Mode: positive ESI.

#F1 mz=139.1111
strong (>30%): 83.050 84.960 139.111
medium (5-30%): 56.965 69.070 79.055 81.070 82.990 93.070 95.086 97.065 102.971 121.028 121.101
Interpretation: The ion is C9H15O+. tR 319 s.
Possible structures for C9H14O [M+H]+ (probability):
Trans,cis-2,6-Nonadienal, CCC=CCCC=CC=O 14%
7-methyloct-6-en-1-yn-3-ol, C#CC(O)CCC=C(C)C 5%
CC(C)C1C=CC(=O)CC1 5%
not listed 76%
Fragment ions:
139.111 precursor
121.101 C9H13+ (loss of H2O)
97.065 C6H9O+ (loss of C3H6)
95.086 C7H11+ (loss of C2H4O)
93.070 C7H9+ (loss of C2H6O)
83.050 C5H7O+ (loss of C4H8)
81.070 C6H9+ (loss of C3H6O)
79.055 C6H7+ (loss of C3H8O)
69.070 C5H9+ (loss of C4H6O)

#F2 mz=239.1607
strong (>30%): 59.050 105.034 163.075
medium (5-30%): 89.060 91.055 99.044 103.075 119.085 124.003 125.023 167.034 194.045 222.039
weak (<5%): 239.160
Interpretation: Tentative composition C12H24NaO3+. This ion alone may not settle the call. tR 320 s.

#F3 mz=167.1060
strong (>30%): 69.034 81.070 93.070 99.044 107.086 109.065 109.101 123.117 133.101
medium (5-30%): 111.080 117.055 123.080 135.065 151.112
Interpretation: Likely formula C10H14O2 ([M+H]+, ion C10H15O2+). tR 321 s.
Possible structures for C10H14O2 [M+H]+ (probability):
Nepetalactone, CC1=COC(=O)C2C(C)CCC12 7%
Wine lactone, CC1=CC2OC(=O)C(C)C2CC1 4%
not listed 89%
Fragment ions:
123.117 C9H15+ (loss of CO2)
123.080 C8H11O+ (loss of C2H4O)
111.080 C7H11O+ (loss of C3H4O)
109.101 C8H13+ (loss of C2H2O2)
109.065 C7H9O+ (loss of C3H6O)
107.086 C8H11+ (loss of C2H4O2)
99.044 C5H7O2+ (loss of C5H8)
93.070 C7H9+ (loss of C3H6O2)
81.070 C6H9+ (loss of C4H6O2)
69.034 C4H5O+ (loss of C6H10O)

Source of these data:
Listed for the study as a whole: Bacteria, Fungi
Acquired on: Q Exactive Plus
Preparation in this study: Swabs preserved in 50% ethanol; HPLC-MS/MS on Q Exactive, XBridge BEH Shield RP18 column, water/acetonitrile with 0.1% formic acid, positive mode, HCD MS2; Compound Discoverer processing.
Material: building material coupon swab
Setting: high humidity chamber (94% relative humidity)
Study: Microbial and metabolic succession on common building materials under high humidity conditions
Keywords: metabolomics, built environment
MassIVE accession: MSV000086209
